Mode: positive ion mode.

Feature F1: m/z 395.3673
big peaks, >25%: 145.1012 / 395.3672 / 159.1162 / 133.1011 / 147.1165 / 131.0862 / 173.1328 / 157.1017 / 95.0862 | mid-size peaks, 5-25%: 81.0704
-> Best ion formula, uncertain: C29H47+. Likely class: Steroids and steroid derivatives. Estimated probability 0.88. RT 9.3 min.
Peaks: 395.3672: C29H47+ (precursor) | 173.1328: C13H17+ | 159.1162: C12H15+ | 157.1017: C12H13+ | 147.1165: C11H15+ | 145.1012: C11H13+ | 133.1011: C10H13+ | 131.0862: C10H11+ | 95.0862: C7H11+ | 81.0704: C6H9+
Possible structures (probability): Ikshusterol, CCC(CCC(C)C1CCC2C3C(O)C=C4CC(O)CCC4(C)C3CCC12C)C(C)C as [M+H-2H2O]+ 0.19 | Stigmast-4-ene-3,6-diol, CCC(CCC(C)C1CCC2C3CC(O)C4=CC(O)CCC4(C)C3CCC12C)C(C)C as [M+H-2H2O]+ 0.04 | CCC(CCC(C)C1CCC2C3C=CC4=CC=CCC4(C)C3CCC12C)C(C)C as [M+H]+ 0.04 | none of these 0.73

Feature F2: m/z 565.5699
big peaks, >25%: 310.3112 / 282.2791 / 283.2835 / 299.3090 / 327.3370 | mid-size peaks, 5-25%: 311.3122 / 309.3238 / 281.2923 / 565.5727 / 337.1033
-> Tentatively N-[2-(hexadecanoylamino)ethyl]octadecanamide, CCCCCCCCCCCCCCCCCC(=O)NCCNC(=O)CCCCCCCCCCCCCCC or a related isomer (C36H72N2O2, [M+H]+). A better scan would help confirm this. Estimated probability 0.65. RT 9.4 min.
Peaks: 565.5727: C36H73N2O2+ (precursor) | 327.3370: C20H43N2O+ | 310.3112: C20H40NO+ | 309.3238: C20H41N2+ | 299.3090: C18H39N2O+ | 282.2791: C18H36NO+ | 281.2923: C18H37N2+
Possible structures for C36H72N2O2 [M+H]+ (probability): N-[2-(hexadecanoylamino)ethyl]octadecanamide, CCCCCCCCCCCCCCCCCC(=O)NCCNC(=O)CCCCCCCCCCCCCCC 0.65 | none of these 0.35

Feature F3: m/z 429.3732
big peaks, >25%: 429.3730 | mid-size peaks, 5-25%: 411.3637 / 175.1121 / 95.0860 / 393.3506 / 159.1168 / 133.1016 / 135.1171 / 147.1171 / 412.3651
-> Tentatively CCC(CCC(C)C1CCC2C3C(=O)C=C4CC(O)CCC4(C)C3CCC12C)C(C)C or a related isomer (C29H48O2, [M+H]+). Likely class: Steroids and steroid derivatives. Estimated probability 0.50. RT 9.4 min.
Peaks: 429.3730: C29H49O2+ (precursor) | 411.3637: C29H47O+ loss of H2O | 393.3506: C29H45+ loss of 2 H2O | 175.1121: C12H15O+ | 159.1168: C12H15+ | 147.1171: C11H15+ | 135.1171: C10H15+ | 133.1016: C10H13+ | 95.0860: C7H11+
Possible structures for C29H48O2 [M+H]+ (probability): CCC(CCC(C)C1CCC2C3C(=O)C=C4CC(O)CCC4(C)C3CCC12C)C(C)C 0.24 | 6alpha-hydroxystigmast-4-en-3-one, CCC(CCC(C)C1CCC2C3CC(O)C4=CC(=O)CCC4(C)C3CCC12C)C(C)C 0.10 | CCC(CCC(C)C1CCC2C3C(C=O)=C4CC(O)CCC4(C)C3CCC12C)C(C)C 0.05 | none of these 0.61

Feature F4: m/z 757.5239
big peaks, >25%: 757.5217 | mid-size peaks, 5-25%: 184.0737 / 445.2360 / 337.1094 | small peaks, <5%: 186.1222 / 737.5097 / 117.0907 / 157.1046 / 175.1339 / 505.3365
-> Best ion formula, uncertain: C42H75N2NaO6P+. Another ion of the same compound would help confirm this. Estimated probability 0.88. RT 9.5 min.
Peaks: 757.5217: C42H75N2NaO6P+ (precursor) | 117.0907: C6H13O2+

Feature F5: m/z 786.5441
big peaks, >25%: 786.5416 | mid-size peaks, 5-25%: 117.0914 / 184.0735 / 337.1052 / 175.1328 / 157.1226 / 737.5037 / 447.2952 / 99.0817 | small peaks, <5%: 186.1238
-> Probably PC O-36:6, C44H78NO7P, as [M+Na]+. Another ion of the same compound would help confirm this. Estimated probability 0.73. RT 9.7 min.
Peaks: 786.5416: C44H78NNaO7P+ (precursor) | 186.1238: C11H17NNa+ | 175.1328: C9H19O3+ | 157.1226: C9H17O2+ | 117.0914: C6H13O2+ | 99.0817: C6H11O+

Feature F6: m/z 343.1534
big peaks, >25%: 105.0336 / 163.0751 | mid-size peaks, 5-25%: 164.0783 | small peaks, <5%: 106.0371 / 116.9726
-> [M+H]+ of C20H22O5; best candidate, uncertain: Di(propylene glycol) dibenzoate, CC(COCC(C)OC(=O)c1ccccc1)OC(=O)c1ccccc1. Likely class: Benzene and substituted derivatives. Estimated probability 0.61. RT 9.7 min.
Peaks: 163.0751: C10H11O2+ | 105.0336: C7H5O+
Possible structures for C20H22O5 [M+H]+ (probability): Di(propylene glycol) dibenzoate, CC(COCC(C)OC(=O)c1ccccc1)OC(=O)c1ccccc1 0.61 | 2-(2-benzoyloxypropoxy)propyl benzoate, CC(COC(=O)c1ccccc1)OCC(C)OC(=O)c1ccccc1 0.11 | 3-(3-benzoyloxypropoxy)propyl benzoate, O=C(OCCCOCCCOC(=O)c1ccccc1)c1ccccc1 0.10 | 2-(1-benzoyloxypropan-2-yloxy)propyl benzoate, CC(COC(=O)c1ccccc1)OC(C)COC(=O)c1ccccc1 0.09 | none of these 0.09

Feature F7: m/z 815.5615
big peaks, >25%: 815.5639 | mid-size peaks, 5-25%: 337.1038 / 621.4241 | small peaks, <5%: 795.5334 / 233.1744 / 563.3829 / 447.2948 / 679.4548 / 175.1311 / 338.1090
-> Best ion formula, uncertain: C46H81NaO8P+. Another ion of the same compound would help confirm this. Estimated probability 0.77. RT 9.8 min.
Peaks: 815.5639: C46H81NaO8P+ (precursor) | 233.1744: C12H25O4+ | 175.1311: C9H19O3+

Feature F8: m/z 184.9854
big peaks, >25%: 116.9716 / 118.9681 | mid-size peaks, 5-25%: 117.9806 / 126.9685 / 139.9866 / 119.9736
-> Reads as inorganic or metal-containing ion. Estimated probability 0.80. RT 10.1 min.

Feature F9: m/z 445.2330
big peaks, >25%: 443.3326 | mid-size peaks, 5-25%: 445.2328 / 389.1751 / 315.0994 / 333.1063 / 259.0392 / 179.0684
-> Composition C20H39NaO7P+; not identified further. Another ion of the same compound would help confirm this. Much of the strong signal is not assigned to this ion. RT 10.2 min.

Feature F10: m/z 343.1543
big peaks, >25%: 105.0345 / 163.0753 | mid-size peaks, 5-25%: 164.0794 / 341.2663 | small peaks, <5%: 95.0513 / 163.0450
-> [M+H]+ of C20H22O5; best candidate, uncertain: Di(propylene glycol) dibenzoate, CC(COCC(C)OC(=O)c1ccccc1)OC(=O)c1ccccc1. Likely class: Benzene and substituted derivatives. Estimated probability 0.60. RT 10.2 min.
Peaks: 163.0753: C10H11O2+ | 105.0345: C7H5O+
Possible structures for C20H22O5 [M+H]+ (probability): Di(propylene glycol) dibenzoate, CC(COCC(C)OC(=O)c1ccccc1)OC(=O)c1ccccc1 0.60 | 2-(2-benzoyloxypropoxy)propyl benzoate, CC(COC(=O)c1ccccc1)OCC(C)OC(=O)c1ccccc1 0.11 | 3-(3-benzoyloxypropoxy)propyl benzoate, O=C(OCCCOCCCOC(=O)c1ccccc1)c1ccccc1 0.10 | 2-(1-benzoyloxypropan-2-yloxy)propyl benzoate, CC(COC(=O)c1ccccc1)OC(C)COC(=O)c1ccccc1 0.09 | none of these 0.10

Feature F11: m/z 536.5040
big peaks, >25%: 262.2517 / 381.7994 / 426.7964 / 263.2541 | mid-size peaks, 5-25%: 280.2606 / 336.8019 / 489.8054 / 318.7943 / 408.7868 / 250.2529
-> Composition C34H66NO3+; not identified further. A better scan would help confirm this. Much of the strong signal is not assigned to this ion. RT 10.3 min.

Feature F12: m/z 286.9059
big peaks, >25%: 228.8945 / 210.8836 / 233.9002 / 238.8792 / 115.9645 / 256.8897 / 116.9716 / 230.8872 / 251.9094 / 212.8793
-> Reads as inorganic or metal-containing ion. Estimated probability 0.80. RT 10.4 min.

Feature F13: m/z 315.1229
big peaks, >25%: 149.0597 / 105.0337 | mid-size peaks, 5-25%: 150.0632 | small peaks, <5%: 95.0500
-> Likely Diethylene glycol dibenzoate, O=C(OCCOCCOC(=O)c1ccccc1)c1ccccc1 or a close isomer (C18H18O5, [M+H]+). Estimated probability 0.89. RT 10.4 min.
Peaks: 149.0597: C9H9O2+ | 105.0337: C7H5O+ | 95.0500: C6H7O+
Possible structures for C18H18O5 [M+H]+ (probability): Diethylene glycol dibenzoate, O=C(OCCOCCOC(=O)c1ccccc1)c1ccccc1 0.42 | none of these 0.58

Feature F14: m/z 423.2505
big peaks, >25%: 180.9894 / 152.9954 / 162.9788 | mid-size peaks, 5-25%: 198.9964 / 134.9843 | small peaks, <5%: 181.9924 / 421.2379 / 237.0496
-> Likely formula C20H39O7P ([M+H]+, ion C20H40O7P+). A better scan would help confirm this. Estimated probability 0.80. RT 10.5 min.
Peaks: 180.9894: C4H6O6P+ | 162.9788: C4H4O5P+ | 152.9954: C3H6O5P+ | 134.9843: C3H4O4P+
Possible structures for C20H39O7P [M+H]+ (probability): dibutyl 2-dibutoxyphosphorylbutanedioate, CCCCOC(=O)CC(C(=O)OCCCC)P(=O)(OCCCC)OCCCC 0.26 | (1,4-dioctoxy-1,4-dioxobutan-2-yl)phosphonic acid, CCCCCCCCOC(=O)CC(C(=O)OCCCCCCCC)P(=O)(O)O 0.10 | none of these 0.64

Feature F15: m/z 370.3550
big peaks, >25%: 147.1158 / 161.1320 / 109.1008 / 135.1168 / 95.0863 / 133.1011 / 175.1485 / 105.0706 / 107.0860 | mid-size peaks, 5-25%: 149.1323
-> Best ion formula, uncertain: C27H45+. What was isolated is the M+1 isotope of that ion. Estimated probability 0.85. RT 10.5 min.

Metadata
Organism or sample type: Homo sapiens
Mass spectrometer: maXis
Preparation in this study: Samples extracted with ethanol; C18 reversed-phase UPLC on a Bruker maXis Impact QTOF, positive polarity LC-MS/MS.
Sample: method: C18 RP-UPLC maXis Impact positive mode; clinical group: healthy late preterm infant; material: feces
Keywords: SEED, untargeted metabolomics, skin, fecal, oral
